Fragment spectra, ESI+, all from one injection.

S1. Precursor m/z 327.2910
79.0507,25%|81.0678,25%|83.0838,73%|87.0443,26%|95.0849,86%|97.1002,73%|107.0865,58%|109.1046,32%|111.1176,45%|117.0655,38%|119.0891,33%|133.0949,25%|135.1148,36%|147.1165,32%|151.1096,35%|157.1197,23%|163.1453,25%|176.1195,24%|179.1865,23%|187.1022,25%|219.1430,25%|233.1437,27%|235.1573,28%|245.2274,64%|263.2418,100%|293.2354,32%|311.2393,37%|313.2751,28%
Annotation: Best ion formula, uncertain: C20H39O3+. Much of the strong signal is not assigned to this ion. Elutes at 579 s.

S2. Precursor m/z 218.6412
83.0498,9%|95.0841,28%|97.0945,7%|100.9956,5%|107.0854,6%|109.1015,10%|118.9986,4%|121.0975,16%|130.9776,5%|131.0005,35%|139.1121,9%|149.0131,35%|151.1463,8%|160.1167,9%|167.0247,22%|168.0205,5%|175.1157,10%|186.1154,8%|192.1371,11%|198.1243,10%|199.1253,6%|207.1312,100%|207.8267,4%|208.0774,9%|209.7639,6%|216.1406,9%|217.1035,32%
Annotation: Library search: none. No formula scored well. Elutes at 585 s.

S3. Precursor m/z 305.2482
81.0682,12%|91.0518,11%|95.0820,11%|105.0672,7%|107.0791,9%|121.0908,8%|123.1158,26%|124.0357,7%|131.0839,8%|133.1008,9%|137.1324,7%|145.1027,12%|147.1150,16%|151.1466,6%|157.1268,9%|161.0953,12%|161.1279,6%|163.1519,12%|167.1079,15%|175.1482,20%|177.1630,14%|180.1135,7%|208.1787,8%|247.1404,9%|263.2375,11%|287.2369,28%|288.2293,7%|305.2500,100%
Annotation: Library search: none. Tentative formulas, best first: C20H33O2+ (score 0.81, explains 36%). Top candidate: [M+H]+ of C20H32O2. If C20H33O2+: peaks explained: 287.2369 C20H31O+, 177.1630 C13H21+, 175.1482 C13H19+, 161.0953 C11H13O+, 151.1466 C11H19+, 137.1324 C10H17+, 133.1008 C10H13+, 123.1158 C9H15+. Neutral losses: H2O to 287.2369. Elutes at 586 s.

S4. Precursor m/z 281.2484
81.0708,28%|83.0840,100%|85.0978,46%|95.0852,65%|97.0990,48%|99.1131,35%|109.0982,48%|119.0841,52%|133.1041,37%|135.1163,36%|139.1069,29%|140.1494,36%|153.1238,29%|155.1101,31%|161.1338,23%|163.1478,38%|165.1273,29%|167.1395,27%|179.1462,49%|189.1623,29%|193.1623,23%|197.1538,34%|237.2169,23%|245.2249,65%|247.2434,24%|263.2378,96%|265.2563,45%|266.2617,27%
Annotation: Composition C18H33O2+; not identified further. Much of the strong signal is not assigned to this ion. Elutes at 587 s.

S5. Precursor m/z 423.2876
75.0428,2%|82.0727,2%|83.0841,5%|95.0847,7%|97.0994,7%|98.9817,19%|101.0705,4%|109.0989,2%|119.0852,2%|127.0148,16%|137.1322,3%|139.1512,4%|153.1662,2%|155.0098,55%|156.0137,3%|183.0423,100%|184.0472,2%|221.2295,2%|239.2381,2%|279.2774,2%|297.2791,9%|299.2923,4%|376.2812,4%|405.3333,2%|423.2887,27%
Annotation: Best ion formula, uncertain: C21H44O6P+. A better scan would help confirm this. Elutes at 588 s.

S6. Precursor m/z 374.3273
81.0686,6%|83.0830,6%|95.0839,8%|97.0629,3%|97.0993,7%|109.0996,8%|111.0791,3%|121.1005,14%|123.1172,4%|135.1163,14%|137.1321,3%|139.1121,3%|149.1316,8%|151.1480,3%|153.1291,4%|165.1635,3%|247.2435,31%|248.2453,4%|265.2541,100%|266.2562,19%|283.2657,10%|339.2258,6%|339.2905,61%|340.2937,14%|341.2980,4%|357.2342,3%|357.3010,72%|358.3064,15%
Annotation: Composition C21H44NO4+; not identified further. A better scan would help confirm this. Elutes at 588 s.

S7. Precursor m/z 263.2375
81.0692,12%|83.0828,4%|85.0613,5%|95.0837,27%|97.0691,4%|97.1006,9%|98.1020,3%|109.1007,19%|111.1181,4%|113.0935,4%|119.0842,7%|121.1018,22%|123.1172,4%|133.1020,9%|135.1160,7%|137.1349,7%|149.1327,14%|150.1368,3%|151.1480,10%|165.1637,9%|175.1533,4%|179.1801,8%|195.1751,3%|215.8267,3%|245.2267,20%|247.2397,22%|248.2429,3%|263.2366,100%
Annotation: Composition C18H31O+; not identified further. Elutes at 589 s.

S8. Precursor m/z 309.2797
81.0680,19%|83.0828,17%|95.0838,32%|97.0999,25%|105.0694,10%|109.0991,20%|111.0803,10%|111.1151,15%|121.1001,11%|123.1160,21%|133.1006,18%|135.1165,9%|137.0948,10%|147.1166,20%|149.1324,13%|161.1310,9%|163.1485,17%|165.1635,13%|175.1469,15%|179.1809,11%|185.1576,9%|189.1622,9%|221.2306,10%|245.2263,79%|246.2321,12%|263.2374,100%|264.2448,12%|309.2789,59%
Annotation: Composition C20H37O2+; not identified further. Elutes at 589 s.

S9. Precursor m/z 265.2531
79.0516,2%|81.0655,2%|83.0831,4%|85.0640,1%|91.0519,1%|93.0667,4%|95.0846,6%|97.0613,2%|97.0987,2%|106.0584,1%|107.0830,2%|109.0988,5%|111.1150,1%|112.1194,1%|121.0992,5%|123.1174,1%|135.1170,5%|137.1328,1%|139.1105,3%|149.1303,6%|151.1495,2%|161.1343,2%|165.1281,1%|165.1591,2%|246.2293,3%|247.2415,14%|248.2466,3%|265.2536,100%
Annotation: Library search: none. No formula scored well. Neutral losses: H2O to 247.2415. Fragments with one fitting formula: 135.1170 C10H15+, 95.0846 C7H11+. Elutes at 590 s.

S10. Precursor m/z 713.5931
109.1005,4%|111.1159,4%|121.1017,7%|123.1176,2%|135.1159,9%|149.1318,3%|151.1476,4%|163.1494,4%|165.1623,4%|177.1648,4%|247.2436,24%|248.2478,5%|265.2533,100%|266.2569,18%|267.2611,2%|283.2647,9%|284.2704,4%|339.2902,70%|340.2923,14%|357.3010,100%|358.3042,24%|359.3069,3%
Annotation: Composition C42H81O8+; not identified further. This ion alone may not settle the call. Elutes at 591 s.

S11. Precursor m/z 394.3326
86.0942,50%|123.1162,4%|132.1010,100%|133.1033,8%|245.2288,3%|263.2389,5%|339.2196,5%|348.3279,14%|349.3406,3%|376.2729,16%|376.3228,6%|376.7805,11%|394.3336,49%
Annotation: A weak lead: FA 18:2 amide of leucine, C24H43NO3, [M+H]+. A better scan would help confirm this. (p = 0.69). Elutes at 591 s.
Peaks: m/z 394.3336 C24H44NO3+ (precursor); m/z 132.1010 C6H14NO2+

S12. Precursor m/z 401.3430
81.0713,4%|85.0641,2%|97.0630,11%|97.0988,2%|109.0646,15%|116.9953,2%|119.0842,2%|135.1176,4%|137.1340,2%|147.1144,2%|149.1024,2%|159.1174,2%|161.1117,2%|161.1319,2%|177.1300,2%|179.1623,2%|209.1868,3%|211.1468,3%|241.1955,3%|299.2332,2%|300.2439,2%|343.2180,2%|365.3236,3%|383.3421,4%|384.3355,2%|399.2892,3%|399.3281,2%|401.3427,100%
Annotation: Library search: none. No formula scored well. Fragments with one fitting formula: 161.1319 C12H17+, 119.0842 C9H11+, 109.0646 C7H9O+. Elutes at 593 s.

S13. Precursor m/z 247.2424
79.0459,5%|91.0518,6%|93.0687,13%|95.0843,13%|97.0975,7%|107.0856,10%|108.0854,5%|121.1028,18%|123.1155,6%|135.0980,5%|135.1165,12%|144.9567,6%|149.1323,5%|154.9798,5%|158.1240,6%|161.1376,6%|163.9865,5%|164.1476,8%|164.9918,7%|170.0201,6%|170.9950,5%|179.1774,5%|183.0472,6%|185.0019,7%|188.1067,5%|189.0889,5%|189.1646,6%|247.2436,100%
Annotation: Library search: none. No formula scored well. Fragments with one fitting formula: 149.1323 C11H17+, 135.1165 C10H15+, 123.1155 C9H15+, 107.0856 C8H11+, 95.0843 C7H11+, 93.0687 C7H9+. Elutes at 595 s.

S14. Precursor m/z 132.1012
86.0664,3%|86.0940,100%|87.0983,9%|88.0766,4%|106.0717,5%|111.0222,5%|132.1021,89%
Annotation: Best ion formula, uncertain: C6H14NO2+. A better scan would help confirm this. Elutes at 596 s.

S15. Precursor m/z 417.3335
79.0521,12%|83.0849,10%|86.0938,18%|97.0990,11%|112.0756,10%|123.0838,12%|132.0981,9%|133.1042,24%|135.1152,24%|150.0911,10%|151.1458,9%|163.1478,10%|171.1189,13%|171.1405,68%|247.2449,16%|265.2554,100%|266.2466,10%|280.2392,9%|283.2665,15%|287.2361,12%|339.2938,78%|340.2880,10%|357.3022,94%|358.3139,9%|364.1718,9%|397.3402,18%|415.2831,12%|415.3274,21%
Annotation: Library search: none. No formula scored well. Fragments with one fitting formula: 163.1478 C12H19+, 150.0911 C9H12NO+, 112.0756 C6H10NO+, 83.0849 C6H11+. Elutes at 596 s.

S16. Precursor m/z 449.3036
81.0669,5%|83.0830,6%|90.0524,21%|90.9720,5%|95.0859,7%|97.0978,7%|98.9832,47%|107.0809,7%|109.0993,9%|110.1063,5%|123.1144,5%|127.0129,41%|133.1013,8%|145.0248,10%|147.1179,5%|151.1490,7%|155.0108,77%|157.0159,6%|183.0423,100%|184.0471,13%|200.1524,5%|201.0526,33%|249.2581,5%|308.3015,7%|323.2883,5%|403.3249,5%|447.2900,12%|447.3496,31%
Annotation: Best ion formula, uncertain: C23H46O6P+. A better scan would help confirm this. Elutes at 596 s.

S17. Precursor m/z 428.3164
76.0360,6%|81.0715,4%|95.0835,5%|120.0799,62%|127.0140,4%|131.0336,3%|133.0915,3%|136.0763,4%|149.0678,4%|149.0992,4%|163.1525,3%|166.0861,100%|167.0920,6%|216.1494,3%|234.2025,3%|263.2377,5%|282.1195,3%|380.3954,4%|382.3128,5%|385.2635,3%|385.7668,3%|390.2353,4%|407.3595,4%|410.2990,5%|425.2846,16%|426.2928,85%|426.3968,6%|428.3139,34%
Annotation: A weak lead: FA 18:2 amide of phenylalanine, C27H41NO3, [M+H]+. A better scan would help confirm this. (p = 0.69). Elutes at 596 s.
Peaks: m/z 428.3139 C27H42NO3+ (precursor); m/z 166.0861 C9H12NO2+; m/z 120.0799 C8H10N+

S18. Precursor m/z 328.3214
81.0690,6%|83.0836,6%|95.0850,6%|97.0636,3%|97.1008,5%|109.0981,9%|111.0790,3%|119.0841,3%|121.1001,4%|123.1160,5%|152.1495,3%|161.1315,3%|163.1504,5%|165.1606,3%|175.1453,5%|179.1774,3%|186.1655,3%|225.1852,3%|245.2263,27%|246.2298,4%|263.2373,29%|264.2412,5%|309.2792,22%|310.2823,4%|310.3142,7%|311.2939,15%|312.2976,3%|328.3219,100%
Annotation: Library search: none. Tentative formulas, best first: C20H42NO2+ (score 0.75, explains 31%). Top candidate: [M+H]+ of C20H41NO2. If C20H42NO2+: assigned ions: 311.2939 C20H39O2+, 161.1315 C12H17+, 123.1160 C9H15+, 121.1001 C9H13+, 119.0841 C9H11+, 111.0790 C7H11O+, 97.1008 C7H13+, 97.0636 C6H9O+, 95.0850 C7H11+, 81.0690 C6H9+. Neutral losses: NH3 to 311.2939. Elutes at 597 s.

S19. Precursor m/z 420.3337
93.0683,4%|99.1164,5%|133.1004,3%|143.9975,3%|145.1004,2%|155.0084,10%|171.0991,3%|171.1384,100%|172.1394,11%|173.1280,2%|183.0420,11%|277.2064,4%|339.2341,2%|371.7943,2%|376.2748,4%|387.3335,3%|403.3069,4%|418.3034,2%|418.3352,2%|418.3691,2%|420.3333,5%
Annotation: Best ion formula, uncertain: C22H46NO6+. A better scan would help confirm this. Elutes at 598 s.

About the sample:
Source: Mus musculus
Acquired on: maXis
Time: 6 months
Treatment: high-fat diet
Material: feces
Genotype: Cd8a knockout
Method: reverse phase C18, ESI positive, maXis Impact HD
Extract: ethanol-water (9:1)
Antibiotics: none
Strain: C57Bl/6
Health: NASH, obesity, CD8KO
Data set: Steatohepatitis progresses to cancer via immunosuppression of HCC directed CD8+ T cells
